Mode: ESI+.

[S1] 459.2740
#1 69.0702	13 (C5H9+)
#2 81.0700	45 (C6H9+)
#3 93.0699	30 (C7H9+)
#4 95.0855	49 (C7H11+)
#5 105.0699	20 (C8H9+)
#6 107.0855	35 (C8H11+)
#7 109.1012	56 (C8H13+)
#8 119.0855	22 (C9H11+)
#9 121.1011	44
#10 123.1167	25 (C9H15+)
#11 125.0233	41 (C6H5O3+)
#12 133.1011	23 (C10H13+)
#13 135.1167	26 (C10H15+)
#14 145.1011	23 (C11H13+)
#15 147.1167	20 (C11H15+)
#16 149.1324	25 (C11H17+)
#17 159.1168	30 (C12H15+)
#18 161.1324	23 (C12H17+)
#19 167.0339	33 (C8H7O4+)
#20 173.1325	33 (C13H17+)
#21 185.0444	100 (C8H9O5+)
#22 201.1636	16 (C15H21+)
Interpretation: The ion is C27H39O6+. This scan alone may not settle the call. It comes off at 6.7 min.

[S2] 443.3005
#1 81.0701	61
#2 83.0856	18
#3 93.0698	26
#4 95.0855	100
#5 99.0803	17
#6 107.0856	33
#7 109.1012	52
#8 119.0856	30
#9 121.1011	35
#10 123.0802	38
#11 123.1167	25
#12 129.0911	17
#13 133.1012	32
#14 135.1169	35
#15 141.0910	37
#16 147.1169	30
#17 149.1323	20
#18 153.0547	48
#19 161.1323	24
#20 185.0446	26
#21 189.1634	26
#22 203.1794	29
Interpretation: Ranked ion formulas (unconfirmed): C24H43O7+ 0.89. If right, neutral C24H42O7, [M+H]+. Assuming C24H43O7+: fragments: 203.1794 C15H23+, 189.1634 C14H21+, 185.0446 C8H9O5+, 161.1323 C12H17+, 153.0547 C8H9O3+, 149.1323 C11H17+, 147.1169 C11H15+, 141.0910 C8H13O2+, 135.1169 C10H15+, 133.1012 C10H13+, 129.0911 C7H13O2+, 123.1167 C9H15+, 123.0802 C8H11O+, 119.0856 C9H11+, 109.1012 C8H13+, 107.0856 C8H11+, 99.0803 C6H11O+, 95.0855 C7H11+, 93.0698 C7H9+, 83.0856 C6H11+, 81.0701 C6H9+. It comes off at 6.4 min.

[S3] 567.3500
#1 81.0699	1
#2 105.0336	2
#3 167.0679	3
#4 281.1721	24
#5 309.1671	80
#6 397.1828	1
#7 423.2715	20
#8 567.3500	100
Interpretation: Ranked ion formulas (unconfirmed): C29H52NaO9+ 0.55. If right, neutral C29H52O9, [M+Na]+. Assuming C29H52NaO9+: assigned ions: 423.2715 C22H40NaO6+, 309.1671 C15H26NaO5+, 281.1721 C14H26NaO4+, 167.0679 C7H12NaO3+. It comes off at 6.3 min.

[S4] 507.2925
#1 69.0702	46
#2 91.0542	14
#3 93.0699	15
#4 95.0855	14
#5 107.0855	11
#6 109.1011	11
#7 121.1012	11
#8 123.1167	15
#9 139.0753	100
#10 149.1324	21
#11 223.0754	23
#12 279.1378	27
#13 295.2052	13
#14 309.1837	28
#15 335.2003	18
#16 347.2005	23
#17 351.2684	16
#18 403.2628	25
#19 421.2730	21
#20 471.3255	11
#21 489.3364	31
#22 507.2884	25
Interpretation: Small ions: 149.1324 C11H17+, 123.1167 C9H15+, 109.1011 C8H13+, 107.0855 C8H11+, 95.0855 C7H11+, 93.0699 C7H9+, 91.0542 C7H7+, 69.0702 C5H9+. It comes off at 6.7 min.

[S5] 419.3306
#1 69.0702	25 (C5H9+)
#2 81.0700	49 (C6H9+)
#3 83.0493	36 (C5H7O+)
#4 93.0699	39 (C7H9+)
#5 95.0855	58 (C7H11+)
#6 105.0699	29 (C8H9+)
#7 107.0855	57 (C8H11+)
#8 109.1012	47 (C8H13+)
#9 119.0855	39 (C9H11+)
#10 121.1012	52
#11 133.1010	35 (C10H13+)
#12 135.1167	29 (C10H15+)
#13 145.1012	36 (C11H13+)
#14 147.1168	38 (C11H15+)
#15 157.1013	24 (C12H13+)
#16 159.1169	36 (C12H15+)
#17 161.1325	26 (C12H17+)
#18 171.1166	22 (C13H15+)
#19 173.1325	32 (C13H17+)
#20 187.1481	23 (C14H19+)
#21 359.2194	68
#22 419.3303	100 (C30H43O+ (precursor))
Interpretation: Ion formula probably C30H43O+. It comes off at 6.6 min.

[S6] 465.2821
#1 69.0702	1 (C5H9+)
#2 81.0699	1 (C6H9+)
#3 83.0106	1 (C2H4NaO2+)
#4 95.0856	2 (C7H11+)
#5 105.0336	5 (C7H5O+)
#6 107.0855	1 (C8H11+)
#7 121.1011	1
#8 123.0802	2 (C8H11O+)
#9 133.1010	1 (C10H13+)
#10 163.0726	2 (C8H12NaO2+)
#11 179.1040	1 (C9H16NaO2+)
#12 223.0941	15 (C10H16NaO4+)
#13 241.1048	1 (C10H18NaO5+)
#14 265.1774	16 (C14H26NaO3+)
#15 315.2293	1 (C19H32NaO2+)
#16 325.1068	1
#17 341.1010	1
#18 345.9231	1
#19 361.2724	2 (C21H38NaO3+)
#20 388.2278	1
#21 405.2597	5
#22 465.2821	100 (C24H42NaO7+ (precursor))
Interpretation: Ion formula probably C24H42NaO7+. It comes off at 6.4 min.

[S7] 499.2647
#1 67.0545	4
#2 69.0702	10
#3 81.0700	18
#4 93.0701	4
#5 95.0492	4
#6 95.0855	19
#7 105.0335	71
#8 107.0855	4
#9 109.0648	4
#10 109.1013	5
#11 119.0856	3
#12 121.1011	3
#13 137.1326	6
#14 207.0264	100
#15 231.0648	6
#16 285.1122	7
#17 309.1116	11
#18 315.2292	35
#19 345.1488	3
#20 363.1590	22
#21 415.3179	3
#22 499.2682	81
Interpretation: Small ions: 137.1326 C10H17+, 95.0855 C7H11+, 81.0700 C6H9+, 69.0702 C5H9+. It comes off at 6.3 min.

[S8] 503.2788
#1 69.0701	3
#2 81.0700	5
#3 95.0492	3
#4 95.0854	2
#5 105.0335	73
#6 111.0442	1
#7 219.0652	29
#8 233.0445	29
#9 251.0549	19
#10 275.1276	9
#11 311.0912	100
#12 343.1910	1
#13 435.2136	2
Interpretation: Ranked ion formulas (unconfirmed): C32H39O5+ 0.79. Assuming C32H39O5+: fragments: 311.0912 C18H15O5+, 275.1276 C16H19O4+, 233.0445 C12H9O5+, 219.0652 C12H11O4+, 105.0335 C7H5O+, 81.0700 C6H9+. It comes off at 6.6 min.

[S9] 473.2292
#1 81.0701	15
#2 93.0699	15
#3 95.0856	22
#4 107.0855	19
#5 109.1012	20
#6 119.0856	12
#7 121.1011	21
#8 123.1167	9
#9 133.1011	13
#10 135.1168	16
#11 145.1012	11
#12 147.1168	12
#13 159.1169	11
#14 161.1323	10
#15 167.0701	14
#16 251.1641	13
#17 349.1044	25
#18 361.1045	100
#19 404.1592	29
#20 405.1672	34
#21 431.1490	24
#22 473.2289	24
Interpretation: Mass differences fit C5H8 to 405.1672. Small ions: 161.1323 C12H17+, 159.1169 C12H15+, 147.1168 C11H15+, 145.1012 C11H13+, 135.1168 C10H15+, 133.1011 C10H13+, 123.1167 C9H15+, 119.0856 C9H11+, 109.1012 C8H13+, 107.0855 C8H11+, 95.0856 C7H11+, 93.0699 C7H9+, 81.0701 C6H9+. Ranked ion formulas (unconfirmed): C23H38O8P+ 0.21. It comes off at 6.4 min.

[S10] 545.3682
#1 67.0546	7 (C5H7+)
#2 81.0700	6 (C6H9+)
#3 83.0857	2
#4 85.0649	33 (C5H9O+)
#5 95.0491	11 (C6H7O+)
#6 95.0855	6 (C7H11+)
#7 97.1011	6 (C7H13+)
#8 103.0389	16
#9 107.0853	3
#10 109.1010	3
#11 113.0596	5 (C6H9O2+)
#12 121.1011	4
#13 125.0960	14 (C8H13O+)
#14 127.0753	100 (C7H11O2+)
#15 143.1066	8 (C8H15O2+)
#16 145.0858	27
#17 146.9817	7 (C2H5NaO4P+)
#18 163.1480	9 (C12H19+)
#19 187.1481	5 (C14H19+)
#20 205.1587	5 (C14H21O+)
#21 223.1692	5 (C14H23O2+)
#22 269.1745	30
Interpretation: Ion formula probably C26H55N2NaO6P+. Another ion of the same compound would help confirm this. It comes off at 6.3 min.

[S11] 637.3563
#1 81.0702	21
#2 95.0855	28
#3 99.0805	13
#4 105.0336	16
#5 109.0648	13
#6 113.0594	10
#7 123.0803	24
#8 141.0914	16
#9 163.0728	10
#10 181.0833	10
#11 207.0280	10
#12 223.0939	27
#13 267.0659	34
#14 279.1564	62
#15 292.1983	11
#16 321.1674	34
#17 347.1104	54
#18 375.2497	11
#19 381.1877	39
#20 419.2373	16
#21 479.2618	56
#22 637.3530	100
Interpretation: Small ions: 141.0914 C8H13O2+, 123.0803 C8H11O+, 113.0594 C6H9O2+, 109.0648 C7H9O+, 99.0805 C6H11O+, 95.0855 C7H11+, 81.0702 C6H9+. It comes off at 6.6 min.

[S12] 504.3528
#1 67.0546	7 (C5H7+)
#2 71.0495	12 (C4H7O+)
#3 81.0701	11 (C6H9+)
#4 89.0233	6 (C3H5O3+)
#5 95.0492	20 (C6H7O+)
#6 95.0855	19 (C7H11+)
#7 97.1012	11 (C7H13+)
#8 113.0597	100 (C6H9O2+)
#9 119.0855	7 (C9H11+)
#10 125.0961	28 (C8H13O+)
#11 131.0703	19 (C6H11O3+)
#12 133.1012	6 (C10H13+)
#13 137.1324	10 (C10H17+)
#14 143.1067	20 (C8H15O2+)
#15 161.1325	32 (C12H17+)
#16 179.1430	31 (C12H19O+)
#17 197.1535	21 (C12H21O2+)
#18 215.1642	12 (C12H23O3+)
#19 255.1592	16 (C14H23O4+)
#20 321.2427	6
#21 339.2531	5 (C20H35O4+)
#22 469.3170	5 (C26H45O7+)
Interpretation: Ion formula probably C26H50NO8+. It comes off at 6.5 min.

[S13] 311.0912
#1 81.0700	1
#2 93.0698	1
#3 95.0856	2
#4 105.0335	8 (C7H5O+)
#5 111.0440	10 (C6H7O2+)
#6 121.0648	2
#7 137.0595	5 (C8H9O2+)
#8 163.0388	3
#9 165.0545	3
#10 177.0181	5 (C9H5O4+)
#11 189.0543	2
#12 191.0340	3
#13 195.0286	29 (C9H7O5+)
#14 205.0494	4
#15 209.0083	4
#16 223.0588	1
#17 227.0183	1
#18 233.0444	58 (C12H9O5+)
#19 233.0820	2
#20 251.0549	100
#21 255.0649	24 (C15H11O4+)
#22 311.0915	74 (C18H15O5+ (precursor))
Interpretation: Ion C18H15O5+, likely [M+H]+ of C18H14O5; structure open. It comes off at 6.7 min.

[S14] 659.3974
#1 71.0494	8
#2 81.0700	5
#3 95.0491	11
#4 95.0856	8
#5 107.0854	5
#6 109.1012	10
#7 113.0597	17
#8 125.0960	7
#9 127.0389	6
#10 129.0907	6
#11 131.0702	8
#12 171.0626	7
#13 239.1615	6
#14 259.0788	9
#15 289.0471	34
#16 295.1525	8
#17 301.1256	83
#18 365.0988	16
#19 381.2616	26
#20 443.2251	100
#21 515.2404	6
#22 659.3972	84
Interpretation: Small ions: 131.0702 C6H11O3+, 129.0907 C7H13O2+, 127.0389 C6H7O3+, 125.0960 C8H13O+, 113.0597 C6H9O2+, 109.1012 C8H13+, 107.0854 C8H11+, 95.0856 C7H11+, 95.0491 C6H7O+, 81.0700 C6H9+, 71.0494 C4H7O+. Ranked ion formulas (unconfirmed): C32H60NaO12+ 0.18. It comes off at 6.6 min.

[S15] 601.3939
#1 67.0545	5 (C5H7+)
#2 81.0700	38 (C6H9+)
#3 93.0699	3
#4 95.0855	73 (C7H11+)
#5 99.0804	27 (C6H11O+)
#6 105.0697	2
#7 107.0855	4
#8 109.1011	7 (C8H13+)
#9 121.1010	2
#10 123.0803	66 (C8H11O+)
#11 123.1166	5 (C9H15+)
#12 133.1013	5 (C10H13+)
#13 141.0909	100 (C8H13O2+)
#14 151.1118	3
#15 159.1015	11 (C8H15O3+)
#16 189.1636	10 (C14H21+)
#17 201.1121	3
#18 207.1743	5 (C14H23O+)
#19 225.1850	6 (C14H25O2+)
#20 243.1952	3
#21 281.1747	15 (C16H25O4+)
#22 383.2801	3
Interpretation: Ion formula probably C32H57O10+. It comes off at 6.8 min.

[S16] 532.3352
#1 70.0655	4 (C4H8N+)
#2 81.0705	1
#3 95.0861	1
#4 104.1074	1
#5 105.0334	1
#6 113.0602	1
#7 138.0527	2
#8 161.1328	1
#9 242.0419	1
#10 294.1430	2
#11 308.2613	1
#12 357.2523	3 (C20H34N2NaO2+)
#13 375.2620	3 (C20H36N2NaO3+)
#14 376.2458	56 (C20H35NNaO4+)
#15 415.2925	13 (C23H40N2NaO3+)
#16 461.2983	40 (C24H42N2NaO5+)
#17 532.3345	100 (C27H47N3NaO6+ (precursor))
Interpretation: Ion formula probably C27H47N3NaO6+. It comes off at 6.5 min.
Chance of each structure for C27H47N3O6 [M+Na]+: CCCCCCCC1CCC=CCC(C(=O)N(C)C)CC(C(=O)O)NC(=O)C(CC(C)C)NC(=O)O1 0.39 | CCCCCCCC1CCCC=CCC(C(=O)NC)CC(C(=O)O)NC(=O)C(CC(C)C)NC(=O)O1 0.13 | not listed 0.48

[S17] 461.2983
#1 69.0706	1
#2 81.0700	4
#3 95.0856	5 (C7H11+)
#4 99.0805	3
#5 105.0335	18 (C7H5O+)
#6 107.0860	1
#7 109.1011	2
#8 121.1011	2
#9 123.0804	2
#10 123.1167	1
#11 133.1014	1
#12 135.1165	1
#13 138.0526	5 (C5H9NNaO2+)
#14 141.0908	2
#15 167.0340	1
#16 279.1930	1
#17 375.2613	6 (C20H36N2NaO3+)
#18 376.2458	99 (C20H35NNaO4+)
#19 389.2438	2
#20 393.1667	1
#21 461.2982	100 (C24H42N2NaO5+ (precursor))
Interpretation: Ion formula probably C24H42N2NaO5+. It comes off at 6.6 min.

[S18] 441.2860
#1 67.0546	9 (C5H7+)
#2 81.0701	100 (C6H9+)
#3 93.0699	12 (C7H9+)
#4 95.0855	95 (C7H11+)
#5 99.0804	81 (C6H11O+)
#6 105.0699	9 (C8H9+)
#7 107.0855	15 (C8H11+)
#8 109.1012	18 (C8H13+)
#9 119.0855	13 (C9H11+)
#10 121.1012	16
#11 123.0804	95 (C8H11O+)
#12 125.0960	14 (C8H13O+)
#13 133.1011	12 (C10H13+)
#14 135.1167	11 (C10H15+)
#15 141.0909	83 (C8H13O2+)
#16 143.1065	9 (C8H15O2+)
#17 147.1167	12 (C11H15+)
#18 149.1326	11 (C11H17+)
#19 153.0546	24 (C8H9O3+)
#20 159.1015	17 (C8H15O3+)
#21 159.1167	10 (C12H15+)
#22 161.1326	10 (C12H17+)
Interpretation: Ion formula probably C24H41O7+. It comes off at 6.3 min.

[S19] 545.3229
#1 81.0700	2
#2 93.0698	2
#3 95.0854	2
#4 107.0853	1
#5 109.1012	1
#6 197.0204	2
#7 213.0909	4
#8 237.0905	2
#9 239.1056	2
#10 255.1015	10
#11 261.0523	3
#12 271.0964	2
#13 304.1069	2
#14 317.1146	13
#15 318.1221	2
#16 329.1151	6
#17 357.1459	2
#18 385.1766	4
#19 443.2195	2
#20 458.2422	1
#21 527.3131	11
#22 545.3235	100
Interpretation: Mass differences fit H2O to 527.3131. Ranked ion formulas (unconfirmed): C28H50O8P+ 0.67; C33H46NaO5+ 0.20. If right, neutral C28H49O8P, [M+H]+. Assuming C28H50O8P+: assigned ions: 527.3131 C28H48O7P+, 443.2195 C22H36O7P+, 385.1766 C19H30O6P+, 357.1459 C17H26O6P+, 329.1151 C15H22O6P+, 317.1146 C14H22O6P+, 271.0964 C16H15O4+, 261.0523 C10H14O6P+, 255.1015 C16H15O3+, 237.0905 C16H13O2+, 213.0909 C14H13O2+, 197.0204 C5H10O6P+, 109.1012 C8H13+, 107.0853 C8H11+, 95.0854 C7H11+, 93.0698 C7H9+, 81.0700 C6H9+. It comes off at 6.7 min.

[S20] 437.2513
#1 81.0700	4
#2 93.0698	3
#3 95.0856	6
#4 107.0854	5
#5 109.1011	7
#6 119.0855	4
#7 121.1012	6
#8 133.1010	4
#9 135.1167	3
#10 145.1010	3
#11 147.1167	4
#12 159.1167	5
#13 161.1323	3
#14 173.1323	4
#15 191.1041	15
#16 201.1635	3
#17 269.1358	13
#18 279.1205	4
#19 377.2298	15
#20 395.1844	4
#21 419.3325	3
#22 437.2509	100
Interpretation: Mass differences fit C2H4O2 to 377.2298. Small ions: 173.1323 C13H17+, 161.1323 C12H17+, 159.1167 C12H15+, 147.1167 C11H15+, 145.1010 C11H13+, 135.1167 C10H15+, 133.1010 C10H13+, 119.0855 C9H11+, 109.1011 C8H13+, 107.0854 C8H11+, 95.0856 C7H11+, 93.0698 C7H9+, 81.0700 C6H9+. Ranked ion formulas (unconfirmed): C22H38NaO7+ 0.16. It comes off at 6.4 min.

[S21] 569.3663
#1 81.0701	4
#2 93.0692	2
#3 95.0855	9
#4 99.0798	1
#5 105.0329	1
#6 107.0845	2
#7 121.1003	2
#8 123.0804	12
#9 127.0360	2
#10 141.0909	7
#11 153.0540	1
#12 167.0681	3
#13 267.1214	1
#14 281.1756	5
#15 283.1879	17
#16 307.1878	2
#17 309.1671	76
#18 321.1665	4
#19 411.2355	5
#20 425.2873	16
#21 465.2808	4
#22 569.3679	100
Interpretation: Small ions: 141.0909 C8H13O2+, 123.0804 C8H11O+, 95.0855 C7H11+, 81.0701 C6H9+. Ranked ion formulas (unconfirmed): C29H54NaO9+ 0.18. It comes off at 6.5 min.

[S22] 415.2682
#1 67.0546	21 (C5H7+)
#2 69.0338	10 (C4H5O+)
#3 69.0702	11 (C5H9+)
#4 81.0700	28 (C6H9+)
#5 83.0493	6 (C5H7O+)
#6 83.0857	4 (C6H11+)
#7 91.0543	9 (C7H7+)
#8 93.0699	9 (C7H9+)
#9 95.0492	8 (C6H7O+)
#10 95.0855	5 (C7H11+)
#11 105.0699	11 (C8H9+)
#12 107.0855	25 (C8H11+)
#13 109.1012	100 (C8H13+)
#14 123.1167	50 (C9H15+)
#15 127.1117	25 (C8H15O+)
#16 133.1011	54 (C10H13+)
#17 151.1117	49 (C10H15O+)
#18 169.1222	47 (C10H17O2+)
#19 207.1016	4 (C12H15O3+)
#20 219.1021	6 (C13H15O3+)
#21 273.1486	4
#22 341.2111	4
Interpretation: Ion C22H39O7+, likely [M+H]+ of C22H38O7; structure open. It comes off at 6.3 min.
Chance of each structure for C22H38O7 [M+H]+: CCCCCC1CC(O)CC(=O)OC(CCCCC)CC(OC(C)=O)CC(=O)O1 (in silico) 0.16 | not listed 0.84

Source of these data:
Source given for the study: environmental samples
Acquired on: Q Exactive
Method: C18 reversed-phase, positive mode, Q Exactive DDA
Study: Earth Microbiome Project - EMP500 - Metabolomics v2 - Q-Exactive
